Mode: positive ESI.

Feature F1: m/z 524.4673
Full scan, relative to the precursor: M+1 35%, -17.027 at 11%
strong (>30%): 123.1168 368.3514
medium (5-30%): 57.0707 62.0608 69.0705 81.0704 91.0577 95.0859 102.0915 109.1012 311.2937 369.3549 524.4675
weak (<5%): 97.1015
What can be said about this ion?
Tentative composition C32H62NO4+. It comes off at 15.3 min. Energy setting: 30.

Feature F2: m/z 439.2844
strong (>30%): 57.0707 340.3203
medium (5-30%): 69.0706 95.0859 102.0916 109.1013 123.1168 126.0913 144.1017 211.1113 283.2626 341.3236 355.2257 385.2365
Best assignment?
Tentative composition C28H39O4+. The spectrum may be mixed. It comes off at 15.3 min. Energy setting: 30.

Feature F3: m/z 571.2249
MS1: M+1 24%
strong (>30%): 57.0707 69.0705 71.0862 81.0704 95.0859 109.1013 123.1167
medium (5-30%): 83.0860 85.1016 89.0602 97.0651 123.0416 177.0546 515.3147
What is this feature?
Fragments with one fitting formula: 109.1013 C8H13+, 95.0859 C7H11+, 89.0602 C4H9O2+, 85.1016 C6H13+, 83.0860 C6H11+, 81.0704 C6H9+, 71.0862 C5H11+, 69.0705 C5H9+. Commonly read as 89.0602 (polyethylene glycol unit), though other structures fit. It comes off at 15.3 min. Energy setting: 30.

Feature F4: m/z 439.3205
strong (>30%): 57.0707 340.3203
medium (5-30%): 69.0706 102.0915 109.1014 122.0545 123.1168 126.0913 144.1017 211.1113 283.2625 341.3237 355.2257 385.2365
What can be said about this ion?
Tentative composition C29H43O3+. Another ion of the same compound would help confirm this. Some main peaks are unassigned, so the spectrum may be mixed. The spectrum may be mixed. It comes off at 15.3 min. Energy setting: 30.

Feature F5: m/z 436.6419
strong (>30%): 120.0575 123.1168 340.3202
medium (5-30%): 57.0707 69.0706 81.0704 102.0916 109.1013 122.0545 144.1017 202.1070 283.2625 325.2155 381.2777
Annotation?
Fragments with one fitting formula: 109.1013 C8H13+, 102.0916 C5H12NO+, 81.0704 C6H9+, 69.0706 C5H9+. The spectrum may be mixed. It comes off at 15.3 min. Energy setting: 30.

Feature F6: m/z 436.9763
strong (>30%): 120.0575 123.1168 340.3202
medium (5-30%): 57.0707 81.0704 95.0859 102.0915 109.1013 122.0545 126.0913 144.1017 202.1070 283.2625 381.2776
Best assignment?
Fragments with one fitting formula: 126.0913 C7H12NO+, 109.1013 C8H13+, 102.0915 C5H12NO+, 95.0859 C7H11+, 81.0704 C6H9+. The spectrum may be mixed. It comes off at 15.3 min. Energy setting: 30.

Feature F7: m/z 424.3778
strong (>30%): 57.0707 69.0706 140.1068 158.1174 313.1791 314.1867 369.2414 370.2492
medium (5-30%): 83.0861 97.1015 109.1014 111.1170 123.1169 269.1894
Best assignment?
Tentative composition C26H50NO3+. The spectrum may be mixed. It comes off at 15.3 min. Energy setting: 30.

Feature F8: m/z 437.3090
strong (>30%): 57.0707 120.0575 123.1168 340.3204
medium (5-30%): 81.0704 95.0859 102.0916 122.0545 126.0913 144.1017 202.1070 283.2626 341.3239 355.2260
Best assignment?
Fragments with one fitting formula: 126.0913 C7H12NO+, 102.0916 C5H12NO+, 95.0859 C7H11+, 81.0704 C6H9+. The spectrum may be mixed. It comes off at 15.3 min. Energy setting: 30.

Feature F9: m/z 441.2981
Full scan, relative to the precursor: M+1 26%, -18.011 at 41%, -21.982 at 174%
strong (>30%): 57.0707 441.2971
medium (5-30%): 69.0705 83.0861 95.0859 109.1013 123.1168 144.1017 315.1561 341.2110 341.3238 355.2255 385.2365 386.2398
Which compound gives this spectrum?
Mass differences fit C4H8 to 385.2365. Fragments with one fitting formula: 109.1013 C8H13+, 95.0859 C7H11+, 83.0861 C6H11+, 69.0705 C5H9+. It comes off at 15.3 min. Energy setting: 30.

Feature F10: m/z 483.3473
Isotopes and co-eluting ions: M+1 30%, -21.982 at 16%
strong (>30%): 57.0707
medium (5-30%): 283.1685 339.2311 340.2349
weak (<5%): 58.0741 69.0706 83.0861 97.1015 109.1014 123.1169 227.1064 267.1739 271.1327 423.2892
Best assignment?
Tentative composition C31H47O4+. It comes off at 15.3 min. Energy setting: 30.

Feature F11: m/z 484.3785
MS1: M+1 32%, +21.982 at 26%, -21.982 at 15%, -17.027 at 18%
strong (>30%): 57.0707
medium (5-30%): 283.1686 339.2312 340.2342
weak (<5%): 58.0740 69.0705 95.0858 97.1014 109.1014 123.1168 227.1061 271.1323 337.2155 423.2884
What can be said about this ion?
Tentative composition C31H50NO3+. It comes off at 15.3 min. Energy setting: 30.

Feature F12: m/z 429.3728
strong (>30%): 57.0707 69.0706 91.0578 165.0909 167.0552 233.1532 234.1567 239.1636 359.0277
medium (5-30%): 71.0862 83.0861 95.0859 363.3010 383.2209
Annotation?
Main product ions: 233.1532 C15H21O2+, 165.0909 C10H13O2+, 95.0859 C7H11+, 71.0862 C5H11+, 69.0706 C5H9+, 57.0707 C4H9+. Tentative composition C29H49O2+. The spectrum may be mixed. It comes off at 15.3 min. Energy setting: 30.

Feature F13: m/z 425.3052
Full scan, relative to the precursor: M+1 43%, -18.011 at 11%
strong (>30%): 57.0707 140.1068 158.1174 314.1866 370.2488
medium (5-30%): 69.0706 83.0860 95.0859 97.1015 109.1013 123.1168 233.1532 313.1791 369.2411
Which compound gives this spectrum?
Tentative composition C28H41O3+. A better scan would help confirm this. It comes off at 15.3 min. Energy setting: 30.

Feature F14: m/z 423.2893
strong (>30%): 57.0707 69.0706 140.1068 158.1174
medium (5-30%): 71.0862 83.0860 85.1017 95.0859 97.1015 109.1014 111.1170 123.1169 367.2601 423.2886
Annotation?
Tentative composition C28H39O3+. The spectrum may be mixed. It comes off at 15.3 min. Energy setting: 30.

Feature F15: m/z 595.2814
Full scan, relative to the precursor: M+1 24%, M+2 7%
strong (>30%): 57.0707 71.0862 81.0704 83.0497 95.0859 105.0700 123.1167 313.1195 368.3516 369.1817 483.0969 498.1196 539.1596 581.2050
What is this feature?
Fragments with one fitting formula: 105.0700 C8H9+, 95.0859 C7H11+, 83.0497 C5H7O+, 81.0704 C6H9+, 71.0862 C5H11+. It comes off at 15.3 min. Energy setting: 30.

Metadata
Organism: Cricetulus griseus
MS platform: Thermo Q Exactive Orbitrap
Material: Golgi membrane from CHO cells
Extract: acidified chloroform/methanol (1:2)
Sample: Golgi membrane sample; chromatography: Reversed phase; ACQUITY BEH C8 column (2.1 × 100 mm, 1.7 µm)
Dataset: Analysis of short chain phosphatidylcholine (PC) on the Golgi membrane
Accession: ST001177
